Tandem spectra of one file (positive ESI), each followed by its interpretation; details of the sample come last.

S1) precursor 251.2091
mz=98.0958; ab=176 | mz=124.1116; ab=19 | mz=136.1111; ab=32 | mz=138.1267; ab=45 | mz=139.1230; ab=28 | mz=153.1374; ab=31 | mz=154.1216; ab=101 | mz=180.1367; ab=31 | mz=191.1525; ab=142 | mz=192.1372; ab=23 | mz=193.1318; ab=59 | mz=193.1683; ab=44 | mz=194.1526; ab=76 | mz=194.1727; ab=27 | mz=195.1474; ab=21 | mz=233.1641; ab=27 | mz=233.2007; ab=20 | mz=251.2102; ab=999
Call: Ranked ion formulas (unconfirmed): C15H27N2O+ (81% of fragment height). If right, neutral C15H26N2O, [M+H]+. Assuming C15H27N2O+: assigned ions: 195.1474 C11H19N2O+, 194.1526 C12H20NO+, 193.1683 C12H21N2+, 193.1318 C11H17N2O+, 192.1372 C12H18NO+, 191.1525 C12H19N2+, 180.1367 C11H18NO+, 154.1216 C9H16NO+, 153.1374 C9H17N2+, 139.1230 C8H15N2+, 138.1267 C9H16N+, 136.1111 C9H14N+, 124.1116 C8H14N+, 98.0958 C6H12N+. Precursor loses C4H8 to 195.1474, C3H9N to 192.1372. It comes off at 78.9 min.

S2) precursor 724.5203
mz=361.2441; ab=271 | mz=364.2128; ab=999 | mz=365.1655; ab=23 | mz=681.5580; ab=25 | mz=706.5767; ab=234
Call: Composition C41H75NO7P+; not identified further. Class: Glycerophospholipids. This scan alone may not settle the call. It comes off at 79.1 min.
Peak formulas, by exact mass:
  364.2128: C21H33O3P+•

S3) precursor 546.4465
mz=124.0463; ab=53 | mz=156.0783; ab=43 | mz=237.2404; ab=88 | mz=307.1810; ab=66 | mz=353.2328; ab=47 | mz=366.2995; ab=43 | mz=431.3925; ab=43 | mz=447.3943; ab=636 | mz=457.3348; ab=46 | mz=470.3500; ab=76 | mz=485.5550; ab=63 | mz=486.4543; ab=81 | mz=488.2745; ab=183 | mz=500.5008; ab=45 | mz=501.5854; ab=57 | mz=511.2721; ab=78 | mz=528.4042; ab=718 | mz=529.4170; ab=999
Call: Best ion formula, uncertain: C34H60NO4+. It comes off at 79.3 min.

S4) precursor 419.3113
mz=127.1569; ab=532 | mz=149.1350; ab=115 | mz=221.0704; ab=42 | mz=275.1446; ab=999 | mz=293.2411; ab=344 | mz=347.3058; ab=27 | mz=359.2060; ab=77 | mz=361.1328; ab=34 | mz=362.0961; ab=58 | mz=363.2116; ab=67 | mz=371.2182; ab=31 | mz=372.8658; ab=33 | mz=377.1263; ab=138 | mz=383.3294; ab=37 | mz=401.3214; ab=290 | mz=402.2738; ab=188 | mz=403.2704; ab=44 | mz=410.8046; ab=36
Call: Composition C26H43O4+; not identified further. This scan alone may not settle the call. Much of the strong signal is not assigned to this ion. It comes off at 79.5 min.

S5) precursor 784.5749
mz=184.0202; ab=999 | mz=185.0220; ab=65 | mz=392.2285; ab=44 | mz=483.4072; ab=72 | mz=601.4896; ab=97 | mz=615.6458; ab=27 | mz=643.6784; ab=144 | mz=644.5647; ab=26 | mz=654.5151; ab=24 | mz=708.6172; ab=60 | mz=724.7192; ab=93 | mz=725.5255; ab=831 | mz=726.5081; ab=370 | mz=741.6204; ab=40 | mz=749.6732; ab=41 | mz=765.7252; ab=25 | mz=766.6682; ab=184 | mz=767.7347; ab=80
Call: Tentatively the lipid PC 34:0 (C42H84NO8P, [M+Na]+). It comes off at 79.6 min.
Peak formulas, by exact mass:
  184.0202: C5H7NNaO5+

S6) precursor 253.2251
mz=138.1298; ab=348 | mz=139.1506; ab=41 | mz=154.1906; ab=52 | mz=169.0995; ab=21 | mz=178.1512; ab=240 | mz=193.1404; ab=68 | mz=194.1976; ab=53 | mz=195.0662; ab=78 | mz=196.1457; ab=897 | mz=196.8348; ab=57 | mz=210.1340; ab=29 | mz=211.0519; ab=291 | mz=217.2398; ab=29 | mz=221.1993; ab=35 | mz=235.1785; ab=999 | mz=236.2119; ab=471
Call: Composition C15H29N2O+; not identified further. This scan alone may not settle the call. Much of the strong signal is not assigned to this ion. It comes off at 79.7 min.

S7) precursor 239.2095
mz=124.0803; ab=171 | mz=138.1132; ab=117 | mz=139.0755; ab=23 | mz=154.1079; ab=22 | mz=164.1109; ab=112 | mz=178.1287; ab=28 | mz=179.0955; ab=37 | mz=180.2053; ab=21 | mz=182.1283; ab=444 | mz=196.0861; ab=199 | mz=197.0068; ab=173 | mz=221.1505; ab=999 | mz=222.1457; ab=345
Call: Composition C14H27N2O+; not identified further. This scan alone may not settle the call. Much of the strong signal is not assigned to this ion. It comes off at 79.8 min.

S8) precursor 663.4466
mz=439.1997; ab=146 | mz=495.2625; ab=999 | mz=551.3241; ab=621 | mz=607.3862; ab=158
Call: [M+H]+ of C42H63O4P; probably Tris(2,4-di-tert-butylphenyl)phosphate, CC(C)(C)c1ccc(OP(=O)(Oc2ccc(C(C)(C)C)cc2C(C)(C)C)Oc2ccc(C(C)(C)C)cc2C(C)(C)C)c(C(C)(C)C)c1 or a near isomer. It comes off at 79.8 min.
Candidates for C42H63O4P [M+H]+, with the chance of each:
  Tris(2,4-di-tert-butylphenyl)phosphate, CC(C)(C)c1ccc(OP(=O)(Oc2ccc(C(C)(C)C)cc2C(C)(C)C)Oc2ccc(C(C)(C)C)cc2C(C)(C)C)c(C(C)(C)C)c1, p=0.40
  tris(3,5-ditert-butylphenyl) phosphate, CC(C)(C)c1cc(OP(=O)(Oc2cc(C(C)(C)C)cc(C(C)(C)C)c2)Oc2cc(C(C)(C)C)cc(C(C)(C)C)c2)cc(C(C)(C)C)c1, p=0.04
  none of these, p=0.56
Peak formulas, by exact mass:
  439.1997: C26H32O4P+
  495.2625: C30H40O4P+
  551.3241: C34H48O4P+
  607.3862: C38H56O4P+

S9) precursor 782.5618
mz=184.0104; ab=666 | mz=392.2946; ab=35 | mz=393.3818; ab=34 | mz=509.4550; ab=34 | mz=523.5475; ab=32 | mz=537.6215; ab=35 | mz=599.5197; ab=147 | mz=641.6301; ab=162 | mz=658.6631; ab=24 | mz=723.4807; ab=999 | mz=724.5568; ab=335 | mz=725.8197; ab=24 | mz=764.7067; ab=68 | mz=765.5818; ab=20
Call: Best ion formula, uncertain: C44H81NO8P+. It comes off at 79.9 min.

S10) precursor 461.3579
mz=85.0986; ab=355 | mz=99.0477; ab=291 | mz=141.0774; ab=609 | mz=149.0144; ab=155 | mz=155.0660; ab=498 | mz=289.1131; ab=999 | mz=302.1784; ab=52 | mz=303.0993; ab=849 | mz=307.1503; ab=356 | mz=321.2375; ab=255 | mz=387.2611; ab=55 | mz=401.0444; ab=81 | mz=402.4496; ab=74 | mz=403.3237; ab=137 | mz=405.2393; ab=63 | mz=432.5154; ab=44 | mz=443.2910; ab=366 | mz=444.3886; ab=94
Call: Best ion formula, uncertain: C29H49O4+. This scan alone may not settle the call. Much of the strong signal is not assigned to this ion. It comes off at 80.3 min.

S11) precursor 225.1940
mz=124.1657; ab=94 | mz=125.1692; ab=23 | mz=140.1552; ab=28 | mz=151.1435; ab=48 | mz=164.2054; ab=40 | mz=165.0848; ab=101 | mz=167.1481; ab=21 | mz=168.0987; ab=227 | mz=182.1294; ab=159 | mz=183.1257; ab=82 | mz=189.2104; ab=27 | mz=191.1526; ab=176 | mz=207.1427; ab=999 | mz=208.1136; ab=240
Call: Composition C13H25N2O+; not identified further. This scan alone may not settle the call. Much of the strong signal is not assigned to this ion. It comes off at 80.3 min.

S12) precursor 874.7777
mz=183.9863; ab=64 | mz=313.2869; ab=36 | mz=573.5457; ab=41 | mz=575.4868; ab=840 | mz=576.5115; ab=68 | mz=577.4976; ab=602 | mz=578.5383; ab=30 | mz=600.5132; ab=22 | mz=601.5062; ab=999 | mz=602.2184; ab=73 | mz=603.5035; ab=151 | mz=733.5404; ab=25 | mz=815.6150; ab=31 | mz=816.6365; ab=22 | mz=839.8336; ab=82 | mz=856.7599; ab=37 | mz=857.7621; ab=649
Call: Composition C55H104NO6+; not identified further. It comes off at 80.4 min.

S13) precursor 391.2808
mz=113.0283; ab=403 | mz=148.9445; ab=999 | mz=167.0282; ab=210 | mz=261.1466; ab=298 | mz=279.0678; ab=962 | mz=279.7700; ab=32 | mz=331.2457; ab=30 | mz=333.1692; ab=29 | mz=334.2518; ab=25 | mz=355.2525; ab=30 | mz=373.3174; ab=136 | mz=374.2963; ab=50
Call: Best ion formula, uncertain: C24H39O4+. Much of the strong signal is not assigned to this ion. It comes off at 80.7 min.

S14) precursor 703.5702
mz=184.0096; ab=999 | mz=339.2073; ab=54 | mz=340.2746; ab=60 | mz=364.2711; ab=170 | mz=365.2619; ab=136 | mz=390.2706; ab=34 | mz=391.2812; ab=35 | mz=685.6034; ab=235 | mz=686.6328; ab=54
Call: Ranked ion formulas (unconfirmed): C39H80N2O6P+ (73% of fragment height). It comes off at 80.7 min.

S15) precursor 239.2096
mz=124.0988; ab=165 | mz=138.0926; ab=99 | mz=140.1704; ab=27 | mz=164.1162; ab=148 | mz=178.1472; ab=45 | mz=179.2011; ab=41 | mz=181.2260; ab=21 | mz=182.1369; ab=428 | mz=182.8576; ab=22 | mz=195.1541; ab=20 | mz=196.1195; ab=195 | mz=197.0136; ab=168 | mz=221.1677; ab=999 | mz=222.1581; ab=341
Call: Composition C14H27N2O+; not identified further. This scan alone may not settle the call. Much of the strong signal is not assigned to this ion. It comes off at 80.9 min.

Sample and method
Organism: Mus musculus
Sample: material: lung; strain: C57BL/6J; method: LC-MS/MS lipidomics, HSS T3 column, Velos Orbitrap, positive mode
Project: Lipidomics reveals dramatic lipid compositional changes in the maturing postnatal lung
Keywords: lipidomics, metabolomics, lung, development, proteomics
